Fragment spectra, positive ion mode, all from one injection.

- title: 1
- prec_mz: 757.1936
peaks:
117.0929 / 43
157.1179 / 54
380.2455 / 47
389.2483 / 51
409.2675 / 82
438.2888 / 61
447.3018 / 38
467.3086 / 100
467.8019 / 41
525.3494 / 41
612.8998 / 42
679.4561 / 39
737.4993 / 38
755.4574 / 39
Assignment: Small ions: 117.0929 C6H13O2+. No formula scored well. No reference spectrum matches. tR 10.5 min.

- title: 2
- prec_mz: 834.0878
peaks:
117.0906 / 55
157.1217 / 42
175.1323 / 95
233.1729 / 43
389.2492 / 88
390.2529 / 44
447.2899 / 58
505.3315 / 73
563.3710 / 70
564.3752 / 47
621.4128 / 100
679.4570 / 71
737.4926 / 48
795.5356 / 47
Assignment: No formula scored well. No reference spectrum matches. tR 10.1 min.

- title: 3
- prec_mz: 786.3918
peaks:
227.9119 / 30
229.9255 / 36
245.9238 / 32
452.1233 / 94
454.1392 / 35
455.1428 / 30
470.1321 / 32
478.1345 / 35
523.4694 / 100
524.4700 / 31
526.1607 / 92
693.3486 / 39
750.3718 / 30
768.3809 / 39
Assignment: Losses from the precursor: H2O to 768.3809, 2 H2O to 750.3718. No formula scored well. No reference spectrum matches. tR 9.3 min.

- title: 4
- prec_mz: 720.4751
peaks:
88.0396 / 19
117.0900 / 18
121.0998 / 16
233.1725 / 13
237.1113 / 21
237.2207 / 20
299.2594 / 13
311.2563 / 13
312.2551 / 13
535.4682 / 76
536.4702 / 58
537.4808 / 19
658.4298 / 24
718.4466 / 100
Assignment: Ion formula probably C37H71NO10P+. tR 9.1 min.
Fragment ions: m/z 88.0396 C3H6NO2+; m/z 117.0900 C6H13O2+; m/z 121.0998 C9H13+; m/z 233.1725 C12H25O4+; m/z 237.1113 C13H17O4+; m/z 237.2207 C16H29O+; m/z 299.2594 C18H35O3+; m/z 311.2563 C19H35O3+; m/z 312.2551 C18H34NO3+; m/z 536.4702 C33H62NO4+

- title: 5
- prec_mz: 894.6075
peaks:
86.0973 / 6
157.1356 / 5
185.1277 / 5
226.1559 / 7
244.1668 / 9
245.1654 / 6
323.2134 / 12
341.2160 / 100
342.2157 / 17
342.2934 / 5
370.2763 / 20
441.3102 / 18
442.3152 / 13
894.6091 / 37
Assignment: Small ions: 157.1356 C8H17N2O+, 86.0973 C5H12N+. No formula scored well. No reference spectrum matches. tR 6.8 min.

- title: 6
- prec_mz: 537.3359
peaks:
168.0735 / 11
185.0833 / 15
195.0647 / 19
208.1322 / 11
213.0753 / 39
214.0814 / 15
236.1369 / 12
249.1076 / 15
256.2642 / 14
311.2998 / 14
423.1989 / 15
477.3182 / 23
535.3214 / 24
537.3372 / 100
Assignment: Losses from the precursor: C2H4O2 to 477.3182. Candidate ion formulas, none certain: C29H49N2O5S+, score 0.10. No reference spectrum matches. tR 8.9 min.

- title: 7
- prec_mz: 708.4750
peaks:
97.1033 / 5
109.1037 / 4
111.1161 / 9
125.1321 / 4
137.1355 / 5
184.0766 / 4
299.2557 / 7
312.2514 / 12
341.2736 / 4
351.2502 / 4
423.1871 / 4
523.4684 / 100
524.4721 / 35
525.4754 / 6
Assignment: Ion C36H71NO10P+, likely [M+H]+ of C36H70NO10P; structure open. tR 9.4 min.
Fragment ions: m/z 111.1161 C8H15+; m/z 299.2557 C18H35O3+; m/z 312.2514 C18H34NO3+; m/z 351.2502 C21H35O4+

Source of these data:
Source given for the study: environmental samples
MS platform: maXis
Preparation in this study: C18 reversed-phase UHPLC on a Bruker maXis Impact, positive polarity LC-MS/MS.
Material: bacterial isolate
Setting: cave
Project: Cave Bacteria Metabolic Profiling
